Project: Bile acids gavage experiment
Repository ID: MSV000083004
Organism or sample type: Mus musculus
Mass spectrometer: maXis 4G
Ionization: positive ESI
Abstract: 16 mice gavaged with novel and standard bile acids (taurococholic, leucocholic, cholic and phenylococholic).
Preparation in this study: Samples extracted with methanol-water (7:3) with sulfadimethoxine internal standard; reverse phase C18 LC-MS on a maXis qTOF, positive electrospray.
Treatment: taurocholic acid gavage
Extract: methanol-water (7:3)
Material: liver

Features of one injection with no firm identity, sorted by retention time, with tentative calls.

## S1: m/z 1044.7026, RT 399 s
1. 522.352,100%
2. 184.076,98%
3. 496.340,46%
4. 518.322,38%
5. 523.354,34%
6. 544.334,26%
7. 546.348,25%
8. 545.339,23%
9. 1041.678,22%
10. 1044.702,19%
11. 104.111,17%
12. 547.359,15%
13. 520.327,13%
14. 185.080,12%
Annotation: Tentative composition C52H105N2O14P2+. What was isolated is the M+1 isotope of that ion.

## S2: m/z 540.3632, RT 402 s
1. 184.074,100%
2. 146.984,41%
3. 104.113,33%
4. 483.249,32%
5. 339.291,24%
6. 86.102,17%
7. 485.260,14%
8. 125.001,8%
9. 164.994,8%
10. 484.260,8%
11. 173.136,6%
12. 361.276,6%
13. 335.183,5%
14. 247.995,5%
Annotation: Tentatively the lipid LPC 18:0;O (C26H54NO8P, [M+H]+).
Assigned peaks: 125.001 C2H6O4P+ | 146.984 C4H4O4P+ | 164.994 C4H6O5P+ | 184.074 C5H15NO4P+ | 339.291 C21H39O3+ | 361.276 C23H37O3+ loss of C3H18NO5P

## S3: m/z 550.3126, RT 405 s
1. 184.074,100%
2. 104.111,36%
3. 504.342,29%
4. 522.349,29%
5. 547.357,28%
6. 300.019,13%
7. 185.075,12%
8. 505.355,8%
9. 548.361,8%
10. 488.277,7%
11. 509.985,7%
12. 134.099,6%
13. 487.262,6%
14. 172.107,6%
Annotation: Tentatively the lipid PC 18:1;O2 (C26H50NO10P, [M+H-H2O]+). Much of the strong signal is not assigned to this ion.

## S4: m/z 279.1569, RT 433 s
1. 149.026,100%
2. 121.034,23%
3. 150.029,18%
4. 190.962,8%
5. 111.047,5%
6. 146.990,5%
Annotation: Ion C16H23O4+, likely [M+H]+ of C16H22O4; structure open. Much of the strong signal is not assigned to this ion.

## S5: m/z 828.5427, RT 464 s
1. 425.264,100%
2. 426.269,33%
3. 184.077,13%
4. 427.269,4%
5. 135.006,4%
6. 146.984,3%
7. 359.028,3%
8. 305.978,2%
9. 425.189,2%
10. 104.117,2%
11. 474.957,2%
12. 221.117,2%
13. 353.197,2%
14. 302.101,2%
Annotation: Ion C48H79NO8P+, likely [M+H]+ of C48H78NO8P; structure open. Class: Glycerophospholipids. This scan alone may not settle the call.
Assigned peaks: 184.077 C12H10NO+

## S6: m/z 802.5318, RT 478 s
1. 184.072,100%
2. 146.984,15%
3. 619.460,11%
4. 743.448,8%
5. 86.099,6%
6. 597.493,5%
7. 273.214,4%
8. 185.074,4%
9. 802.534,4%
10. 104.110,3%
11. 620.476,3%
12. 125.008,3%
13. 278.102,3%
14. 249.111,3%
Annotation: Ion C46H77NO8P+, likely [M+H]+ of C46H76NO8P; structure open. This scan alone may not settle the call.
Assigned peaks: 146.984 C4H4O4P+ | 184.072 C5H15NO4P+ | 802.534 precursor

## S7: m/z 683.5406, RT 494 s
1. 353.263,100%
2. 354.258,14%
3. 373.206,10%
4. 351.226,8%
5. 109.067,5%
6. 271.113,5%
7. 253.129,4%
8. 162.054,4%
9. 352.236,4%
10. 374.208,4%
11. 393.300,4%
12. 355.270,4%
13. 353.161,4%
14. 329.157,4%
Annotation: Ion formula C38H76NaO8+; adduct and structure open. This scan alone may not settle the call.

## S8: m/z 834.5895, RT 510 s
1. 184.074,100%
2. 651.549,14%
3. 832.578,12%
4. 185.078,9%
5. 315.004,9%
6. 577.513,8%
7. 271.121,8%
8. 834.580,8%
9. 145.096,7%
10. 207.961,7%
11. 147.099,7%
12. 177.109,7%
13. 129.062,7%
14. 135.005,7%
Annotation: Ion C48H85NO8P+, likely [M+H]+ of C48H84NO8P; structure open. Class: Glycerophospholipids. This scan alone may not settle the call.
Assigned peaks: 184.074 C5H15NO4P+

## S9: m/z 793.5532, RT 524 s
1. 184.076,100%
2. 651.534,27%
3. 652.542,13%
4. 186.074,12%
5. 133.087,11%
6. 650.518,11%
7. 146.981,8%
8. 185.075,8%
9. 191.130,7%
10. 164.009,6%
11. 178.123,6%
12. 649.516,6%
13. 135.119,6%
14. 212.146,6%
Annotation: Tentative composition C45H79NO8P+. Class: Glycerophospholipids. What was isolated is the M+1 isotope of that ion.

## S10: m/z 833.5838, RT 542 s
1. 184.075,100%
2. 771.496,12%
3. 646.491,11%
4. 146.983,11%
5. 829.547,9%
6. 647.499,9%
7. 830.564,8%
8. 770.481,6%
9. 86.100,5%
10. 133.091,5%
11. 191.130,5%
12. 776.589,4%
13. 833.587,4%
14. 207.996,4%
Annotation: Probably PC 40:7, C48H82NO8P, as [M+H]+. What was isolated is the M+1 isotope of that ion.

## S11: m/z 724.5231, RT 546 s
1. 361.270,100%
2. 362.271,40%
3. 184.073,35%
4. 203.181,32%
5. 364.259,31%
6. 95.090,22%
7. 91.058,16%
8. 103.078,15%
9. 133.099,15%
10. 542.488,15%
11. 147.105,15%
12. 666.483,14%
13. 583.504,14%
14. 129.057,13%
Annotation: Ion formula C41H75NO7P+; adduct and structure open.
Assigned peaks: 129.057 C9H7N+• | 147.105 C10H13N+• | 184.073 C5H15NO4P+ | 203.181 C15H23+ | 364.259 C22H36O4+• | 666.483 C38H69NO6P+ loss of C3H6O

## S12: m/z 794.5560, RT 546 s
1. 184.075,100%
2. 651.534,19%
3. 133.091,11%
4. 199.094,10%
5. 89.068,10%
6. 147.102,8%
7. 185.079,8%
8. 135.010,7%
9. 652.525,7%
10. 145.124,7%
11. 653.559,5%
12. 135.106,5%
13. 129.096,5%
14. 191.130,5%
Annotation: Tentative composition C43H82NNaO8P+. Another ion of the same compound would help confirm this.
Assigned peaks: 145.124 C8H17O2+ | 147.102 C7H15O3+ | 184.075 C12H10NO+ | 191.130 C9H19O4+ | 199.094 C8H16NaO4+ | 653.559 C38H79NaO4P+ loss of C5H3NO4

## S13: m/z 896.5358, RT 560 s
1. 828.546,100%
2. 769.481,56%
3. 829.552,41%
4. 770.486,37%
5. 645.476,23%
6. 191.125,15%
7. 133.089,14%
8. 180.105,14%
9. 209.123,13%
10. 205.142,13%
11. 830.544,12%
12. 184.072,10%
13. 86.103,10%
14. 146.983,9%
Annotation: Tentative composition C49H80NNaO10P+. Another ion of the same compound would help confirm this.

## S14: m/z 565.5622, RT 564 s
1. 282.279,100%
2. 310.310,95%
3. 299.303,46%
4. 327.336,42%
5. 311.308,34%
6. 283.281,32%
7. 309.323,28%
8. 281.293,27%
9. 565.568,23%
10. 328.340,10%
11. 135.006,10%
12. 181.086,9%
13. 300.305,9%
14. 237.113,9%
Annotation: Tentative composition C36H73N2O2+. The call may need more than this one scan.
Possible structures for C36H72N2O2 [M+H]+ (probability): N-[2-(hexadecanoylamino)ethyl]octadecanamide, CCCCCCCCCCCCCCCCCC(=O)NCCNC(=O)CCCCCCCCCCCCCCC, p=10% | CCCCCCCCCCCCCCCC(=O)NCCN(CC)C(=O)CCCCCCCCCCCCCCC (in silico), p=4% | not listed, p=86%
Assigned peaks: 282.279 C18H36NO+ | 310.310 C20H40NO+ | 311.308 C19H39N2O+ | 327.336 C20H43N2O+ | 565.568 precursor

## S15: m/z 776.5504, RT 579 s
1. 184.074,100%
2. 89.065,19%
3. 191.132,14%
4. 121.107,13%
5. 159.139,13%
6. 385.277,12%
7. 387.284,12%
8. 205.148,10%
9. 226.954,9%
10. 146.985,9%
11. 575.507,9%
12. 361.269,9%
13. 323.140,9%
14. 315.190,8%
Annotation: Tentative composition C45H79NO7P+. Class: Glycerophospholipids. This scan alone may not settle the call.
Assigned peaks: 146.985 C4H4O4P+ | 159.139 C9H19O2+ | 184.074 C5H15NO4P+ | 191.132 C12H17NO+• | 323.140 C17H24O4P+
